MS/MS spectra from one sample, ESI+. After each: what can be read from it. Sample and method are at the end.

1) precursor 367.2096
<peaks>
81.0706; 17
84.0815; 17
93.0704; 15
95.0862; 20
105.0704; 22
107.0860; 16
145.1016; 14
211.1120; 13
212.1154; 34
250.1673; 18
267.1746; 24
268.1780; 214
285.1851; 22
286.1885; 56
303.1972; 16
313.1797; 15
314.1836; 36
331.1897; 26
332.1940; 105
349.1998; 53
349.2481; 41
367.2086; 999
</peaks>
Ion formula probably C18H32NaO6+. This spectrum alone may not be enough to confirm it. RT = 346 s

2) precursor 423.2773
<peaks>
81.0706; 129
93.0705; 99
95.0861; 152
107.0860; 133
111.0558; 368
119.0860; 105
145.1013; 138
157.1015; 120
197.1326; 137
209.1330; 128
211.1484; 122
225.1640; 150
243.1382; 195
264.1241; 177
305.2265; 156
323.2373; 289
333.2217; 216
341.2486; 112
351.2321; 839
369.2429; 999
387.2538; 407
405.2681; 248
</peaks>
Losses from the precursor: H2O to 405.2681. Fragments with one fitting formula: 157.1015 C12H13+, 145.1013 C11H13+, 119.0860 C9H11+, 111.0558 C5H7N2O+, 107.0860 C8H11+, 95.0861 C7H11+, 93.0705 C7H9+, 81.0706 C6H9+. Formula: undetermined. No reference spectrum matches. RT = 347 s

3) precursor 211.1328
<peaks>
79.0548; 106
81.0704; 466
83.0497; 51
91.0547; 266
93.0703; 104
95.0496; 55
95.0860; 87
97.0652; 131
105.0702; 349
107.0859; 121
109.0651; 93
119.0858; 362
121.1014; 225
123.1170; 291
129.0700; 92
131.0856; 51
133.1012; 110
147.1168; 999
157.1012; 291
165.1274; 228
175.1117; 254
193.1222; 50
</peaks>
Tentatively the lipid FA 12:2;O2 (C12H20O4, [M+H-H2O]+). Confidence 0.50. RT = 347 s.
Peaks:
m/z 79.0548 C6H7+
m/z 81.0704 C6H9+
m/z 83.0497 C5H7O+
m/z 91.0547 C7H7+
m/z 93.0703 C7H9+
m/z 95.0496 C6H7O+
m/z 95.0860 C7H11+
m/z 97.0652 C6H9O+
m/z 105.0702 C8H9+
m/z 107.0859 C8H11+
m/z 109.0651 C7H9O+
m/z 119.0858 C9H11+
m/z 121.1014 C9H13+
m/z 123.1170 C9H15+
m/z 129.0700 C10H9+
m/z 131.0856 C10H11+
m/z 133.1012 C10H13+
m/z 147.1168 C11H15+
m/z 157.1012 C12H13+
m/z 165.1274 C11H17O+
m/z 175.1117 C12H15O+
m/z 193.1222 C12H17O2+

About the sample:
Organism or sample type: Mus musculus
Instrument: Q Exactive
Preparation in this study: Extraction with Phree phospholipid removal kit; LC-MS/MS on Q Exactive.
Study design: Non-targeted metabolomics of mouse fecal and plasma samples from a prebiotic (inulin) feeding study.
Material: feces
Extract: Phree phospholipid removal kit
Treatment: inulin prebiotic
Dataset: Plasma and Fecal Samples
Repository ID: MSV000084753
